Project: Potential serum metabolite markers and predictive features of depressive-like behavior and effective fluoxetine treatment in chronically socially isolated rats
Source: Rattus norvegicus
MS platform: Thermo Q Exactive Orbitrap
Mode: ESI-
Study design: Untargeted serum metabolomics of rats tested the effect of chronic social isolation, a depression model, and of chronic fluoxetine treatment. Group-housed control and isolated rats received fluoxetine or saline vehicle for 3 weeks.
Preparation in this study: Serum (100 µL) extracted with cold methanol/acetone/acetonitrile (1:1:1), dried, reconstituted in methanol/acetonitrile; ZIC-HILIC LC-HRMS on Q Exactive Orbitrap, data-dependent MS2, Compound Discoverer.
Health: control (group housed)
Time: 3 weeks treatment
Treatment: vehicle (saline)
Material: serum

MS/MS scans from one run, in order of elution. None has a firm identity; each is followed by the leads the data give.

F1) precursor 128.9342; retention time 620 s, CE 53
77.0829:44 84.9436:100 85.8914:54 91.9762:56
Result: Likely inorganic or metal-containing ion. The spectrum may be mixed.

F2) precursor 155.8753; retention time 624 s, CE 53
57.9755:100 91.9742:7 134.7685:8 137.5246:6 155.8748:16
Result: Likely inorganic or metal-containing ion. A better scan would help confirm this.

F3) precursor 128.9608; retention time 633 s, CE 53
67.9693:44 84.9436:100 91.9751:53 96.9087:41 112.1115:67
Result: Likely inorganic or metal-containing ion. The spectrum may be mixed.

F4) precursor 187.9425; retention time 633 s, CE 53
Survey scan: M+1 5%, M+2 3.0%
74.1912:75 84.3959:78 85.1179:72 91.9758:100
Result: Likely inorganic or metal-containing ion. A better scan would help confirm this.

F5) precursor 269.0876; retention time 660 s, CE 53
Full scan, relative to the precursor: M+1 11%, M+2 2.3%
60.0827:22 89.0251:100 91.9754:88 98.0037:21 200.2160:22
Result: Neutral losses: C6H12O6 to 89.0251. Candidate ion formulas, none certain: C9H17O9- (58% of fragment height).

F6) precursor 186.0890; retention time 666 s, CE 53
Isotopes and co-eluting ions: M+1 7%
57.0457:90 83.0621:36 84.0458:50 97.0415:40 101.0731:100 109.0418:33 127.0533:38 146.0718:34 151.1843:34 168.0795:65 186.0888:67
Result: Ion formula probably C7H12N3O3-.
Annotated peaks: 57.0457 C2H5N2-; 83.0621 C4H7N2-; 84.0458 C4H6NO-; 97.0415 C4H5N2O- (loss of C3H7NO2); 101.0731 C4H9N2O- (loss of C3H3NO2); 109.0418 C5H5N2O- (loss of C2H7NO2); 186.0888 C7H12N3O3- precursor

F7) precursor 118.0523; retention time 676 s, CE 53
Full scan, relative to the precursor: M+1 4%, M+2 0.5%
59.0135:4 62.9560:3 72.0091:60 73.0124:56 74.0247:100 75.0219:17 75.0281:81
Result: Unassigned.

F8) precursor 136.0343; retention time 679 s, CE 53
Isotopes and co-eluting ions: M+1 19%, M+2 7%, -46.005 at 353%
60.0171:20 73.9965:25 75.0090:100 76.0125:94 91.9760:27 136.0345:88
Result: Ion formula probably C5H3N4O-. The selected precursor is its M+1 isotope peak.
